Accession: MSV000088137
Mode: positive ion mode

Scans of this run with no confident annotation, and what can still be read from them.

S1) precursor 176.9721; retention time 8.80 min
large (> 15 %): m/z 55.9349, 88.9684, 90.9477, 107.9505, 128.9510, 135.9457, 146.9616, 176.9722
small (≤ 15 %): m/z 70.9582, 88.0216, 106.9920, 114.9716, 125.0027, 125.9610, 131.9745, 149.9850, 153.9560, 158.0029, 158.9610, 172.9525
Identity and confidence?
Likely inorganic or metal-containing ion.

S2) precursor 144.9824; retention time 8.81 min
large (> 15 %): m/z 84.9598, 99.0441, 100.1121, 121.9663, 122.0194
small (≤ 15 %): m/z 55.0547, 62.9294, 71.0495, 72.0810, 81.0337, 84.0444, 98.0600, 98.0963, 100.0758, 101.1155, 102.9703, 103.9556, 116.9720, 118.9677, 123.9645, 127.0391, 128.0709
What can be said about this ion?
Likely inorganic or metal-containing ion. This scan alone may not settle the call.

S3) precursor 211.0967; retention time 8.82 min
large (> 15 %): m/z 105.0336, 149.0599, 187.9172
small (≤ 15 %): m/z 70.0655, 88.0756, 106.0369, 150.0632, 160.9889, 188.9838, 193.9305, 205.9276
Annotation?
[M+H]+ of C11H14O4; best candidate, uncertain: 2-(2-Hydroxyethoxy)ethyl benzoate, O=C(OCCOCCO)c1ccccc1. Likely class: Benzene and substituted derivatives.
Ranked candidates for C11H14O4 [M+H]+: 2-(2-Hydroxyethoxy)ethyl benzoate, O=C(OCCOCCO)c1ccccc1: 0.64; something else: 0.36
Peaks: m/z 149.0599 C9H9O2+; m/z 105.0336 C7H5O+

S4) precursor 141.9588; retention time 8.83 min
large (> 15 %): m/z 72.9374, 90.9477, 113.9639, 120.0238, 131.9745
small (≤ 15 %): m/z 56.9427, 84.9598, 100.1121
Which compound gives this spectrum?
Likely inorganic or metal-containing ion.

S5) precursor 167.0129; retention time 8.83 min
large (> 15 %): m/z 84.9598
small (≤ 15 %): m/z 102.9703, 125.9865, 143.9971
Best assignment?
Likely inorganic or metal-containing ion.

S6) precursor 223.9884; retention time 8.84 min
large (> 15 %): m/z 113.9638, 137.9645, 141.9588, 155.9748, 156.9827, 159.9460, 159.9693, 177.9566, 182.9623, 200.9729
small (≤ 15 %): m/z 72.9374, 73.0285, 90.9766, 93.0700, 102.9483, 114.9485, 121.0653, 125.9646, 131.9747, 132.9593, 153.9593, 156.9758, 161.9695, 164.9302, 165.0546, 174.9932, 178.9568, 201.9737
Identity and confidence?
Likely inorganic or metal-containing ion.

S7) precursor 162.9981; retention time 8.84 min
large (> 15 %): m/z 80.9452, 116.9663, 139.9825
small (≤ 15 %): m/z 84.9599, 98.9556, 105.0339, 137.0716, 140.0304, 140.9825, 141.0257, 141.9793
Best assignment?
Likely inorganic or metal-containing ion.

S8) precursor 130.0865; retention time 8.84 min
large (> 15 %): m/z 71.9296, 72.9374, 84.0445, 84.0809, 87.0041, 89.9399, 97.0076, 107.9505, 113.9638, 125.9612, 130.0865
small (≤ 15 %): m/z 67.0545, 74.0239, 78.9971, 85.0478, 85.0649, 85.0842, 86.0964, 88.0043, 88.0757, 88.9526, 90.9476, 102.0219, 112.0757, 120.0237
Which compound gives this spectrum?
Ion C6H12NO2+, likely [M+H]+ of C6H11NO2; structure open.
